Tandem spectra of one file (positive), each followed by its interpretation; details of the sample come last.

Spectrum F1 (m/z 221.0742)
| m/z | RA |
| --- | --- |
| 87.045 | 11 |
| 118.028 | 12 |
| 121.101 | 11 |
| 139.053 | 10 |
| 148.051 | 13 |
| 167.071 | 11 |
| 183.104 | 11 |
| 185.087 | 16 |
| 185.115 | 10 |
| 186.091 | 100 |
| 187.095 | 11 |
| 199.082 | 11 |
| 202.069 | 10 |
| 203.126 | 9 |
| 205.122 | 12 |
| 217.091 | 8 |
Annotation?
Low-mass fragments fit 121.101 C9H13+. It comes off at 57 s.

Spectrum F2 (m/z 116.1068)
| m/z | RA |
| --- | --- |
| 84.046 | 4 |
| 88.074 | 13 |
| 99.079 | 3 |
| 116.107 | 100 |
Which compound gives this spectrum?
Composition C6H14NO+; not identified further. It comes off at 129 s.

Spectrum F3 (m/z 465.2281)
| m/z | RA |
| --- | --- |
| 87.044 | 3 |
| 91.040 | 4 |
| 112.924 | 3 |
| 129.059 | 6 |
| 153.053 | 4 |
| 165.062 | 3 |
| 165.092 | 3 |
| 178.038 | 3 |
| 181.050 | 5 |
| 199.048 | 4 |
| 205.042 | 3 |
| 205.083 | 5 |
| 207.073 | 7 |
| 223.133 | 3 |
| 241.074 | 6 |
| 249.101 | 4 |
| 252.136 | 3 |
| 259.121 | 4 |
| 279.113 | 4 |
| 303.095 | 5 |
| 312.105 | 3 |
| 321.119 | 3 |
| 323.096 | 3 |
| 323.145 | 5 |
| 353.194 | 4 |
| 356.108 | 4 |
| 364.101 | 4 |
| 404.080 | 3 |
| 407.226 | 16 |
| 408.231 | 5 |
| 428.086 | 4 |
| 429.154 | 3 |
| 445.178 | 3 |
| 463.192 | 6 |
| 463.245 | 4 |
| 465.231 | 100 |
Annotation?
Low-mass fragments fit 87.044 C4H7O2+. It comes off at 160 s.

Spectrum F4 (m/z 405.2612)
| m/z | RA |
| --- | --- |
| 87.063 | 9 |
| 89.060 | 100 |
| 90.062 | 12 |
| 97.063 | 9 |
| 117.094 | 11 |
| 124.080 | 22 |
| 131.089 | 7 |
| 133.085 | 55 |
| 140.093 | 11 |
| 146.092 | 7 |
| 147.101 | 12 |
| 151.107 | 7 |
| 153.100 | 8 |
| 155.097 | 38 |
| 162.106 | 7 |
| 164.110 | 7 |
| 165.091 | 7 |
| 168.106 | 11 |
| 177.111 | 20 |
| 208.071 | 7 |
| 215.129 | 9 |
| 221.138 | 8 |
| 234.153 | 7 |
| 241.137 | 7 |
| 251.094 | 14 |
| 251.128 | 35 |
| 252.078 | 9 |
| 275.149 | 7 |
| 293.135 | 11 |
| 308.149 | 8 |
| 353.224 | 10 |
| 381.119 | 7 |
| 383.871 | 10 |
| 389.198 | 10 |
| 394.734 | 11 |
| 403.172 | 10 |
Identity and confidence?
Ion formula probably C22H38NaO5+. Confidence 0.86. It comes off at 210 s.
Annotated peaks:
  293.135 C14H22NaO5+
  251.128 C14H19O4+
  165.091 C10H13O2+
  147.101 C7H15O3+
  97.063 C4H10NaO+

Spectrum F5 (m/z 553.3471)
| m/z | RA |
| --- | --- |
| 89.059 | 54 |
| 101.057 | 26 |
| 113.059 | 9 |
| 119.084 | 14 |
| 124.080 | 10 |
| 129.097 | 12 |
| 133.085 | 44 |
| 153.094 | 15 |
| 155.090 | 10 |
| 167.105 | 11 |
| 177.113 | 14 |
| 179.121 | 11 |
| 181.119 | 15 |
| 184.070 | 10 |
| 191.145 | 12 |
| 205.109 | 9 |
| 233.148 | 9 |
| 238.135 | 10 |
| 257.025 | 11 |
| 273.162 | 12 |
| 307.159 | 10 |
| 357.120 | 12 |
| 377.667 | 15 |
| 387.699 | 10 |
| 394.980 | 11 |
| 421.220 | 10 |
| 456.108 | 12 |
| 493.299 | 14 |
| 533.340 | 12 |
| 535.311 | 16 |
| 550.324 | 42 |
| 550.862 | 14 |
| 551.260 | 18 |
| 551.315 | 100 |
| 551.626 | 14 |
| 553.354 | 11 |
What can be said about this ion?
Mass differences fit HF to 533.340. Low-mass fragments fit 89.059 C4H9O2+. Commonly read as 89.059 (polyethylene glycol unit), though other structures fit. It comes off at 267 s.

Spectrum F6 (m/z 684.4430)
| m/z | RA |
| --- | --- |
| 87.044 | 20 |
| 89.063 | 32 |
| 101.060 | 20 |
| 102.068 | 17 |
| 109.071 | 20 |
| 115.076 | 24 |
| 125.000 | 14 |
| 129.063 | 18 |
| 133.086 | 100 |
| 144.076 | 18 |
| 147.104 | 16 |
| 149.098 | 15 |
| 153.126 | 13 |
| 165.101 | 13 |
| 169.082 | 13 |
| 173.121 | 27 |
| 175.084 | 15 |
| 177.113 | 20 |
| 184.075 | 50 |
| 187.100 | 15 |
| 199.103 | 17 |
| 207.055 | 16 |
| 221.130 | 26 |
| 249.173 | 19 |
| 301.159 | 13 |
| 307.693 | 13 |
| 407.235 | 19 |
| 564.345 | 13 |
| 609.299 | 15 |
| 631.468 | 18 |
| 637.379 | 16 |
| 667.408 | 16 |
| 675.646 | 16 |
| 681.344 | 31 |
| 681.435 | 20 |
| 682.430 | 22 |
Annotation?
Low-mass fragments fit 144.076 C5H10N3O2+, 133.086 C6H13O3+, 115.076 C6H11O2+, 101.060 C5H9O2+, 87.044 C4H7O2+. Commonly read as 133.086 (polyethylene glycol unit), though other structures fit. It comes off at 312 s.

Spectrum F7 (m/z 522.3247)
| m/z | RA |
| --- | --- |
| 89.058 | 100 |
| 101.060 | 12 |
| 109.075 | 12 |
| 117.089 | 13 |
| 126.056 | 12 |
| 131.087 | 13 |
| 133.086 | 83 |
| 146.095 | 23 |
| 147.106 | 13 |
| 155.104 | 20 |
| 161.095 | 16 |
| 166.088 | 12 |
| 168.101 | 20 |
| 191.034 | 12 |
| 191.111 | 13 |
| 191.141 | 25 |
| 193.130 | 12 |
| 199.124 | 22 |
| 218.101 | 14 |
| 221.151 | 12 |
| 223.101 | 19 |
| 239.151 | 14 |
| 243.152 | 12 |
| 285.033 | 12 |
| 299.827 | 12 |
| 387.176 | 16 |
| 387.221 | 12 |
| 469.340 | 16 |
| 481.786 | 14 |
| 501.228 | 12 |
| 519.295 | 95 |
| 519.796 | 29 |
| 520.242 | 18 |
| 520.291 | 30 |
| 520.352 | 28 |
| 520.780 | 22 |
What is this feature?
Low-mass fragments fit 133.086 C6H13O3+, 101.060 C5H9O2+. Commonly read as 133.086 (polyethylene glycol unit), though other structures fit. It comes off at 228 s.

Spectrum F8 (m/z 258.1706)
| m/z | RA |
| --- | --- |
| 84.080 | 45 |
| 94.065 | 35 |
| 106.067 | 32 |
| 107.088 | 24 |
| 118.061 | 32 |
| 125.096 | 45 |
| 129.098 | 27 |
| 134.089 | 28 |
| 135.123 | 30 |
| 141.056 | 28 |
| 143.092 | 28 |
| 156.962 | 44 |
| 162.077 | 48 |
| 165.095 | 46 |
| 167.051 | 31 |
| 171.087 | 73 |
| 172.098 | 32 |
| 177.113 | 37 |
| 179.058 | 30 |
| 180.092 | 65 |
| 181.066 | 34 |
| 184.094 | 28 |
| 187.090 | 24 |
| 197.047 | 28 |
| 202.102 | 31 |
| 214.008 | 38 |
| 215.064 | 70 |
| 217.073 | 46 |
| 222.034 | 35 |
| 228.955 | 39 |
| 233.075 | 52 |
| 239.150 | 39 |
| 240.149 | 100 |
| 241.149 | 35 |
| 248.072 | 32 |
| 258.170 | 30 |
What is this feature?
Ion formula probably C13H24NO4+. A better scan would help confirm this. Some main peaks are unassigned, so the spectrum may be mixed. It comes off at 56 s.
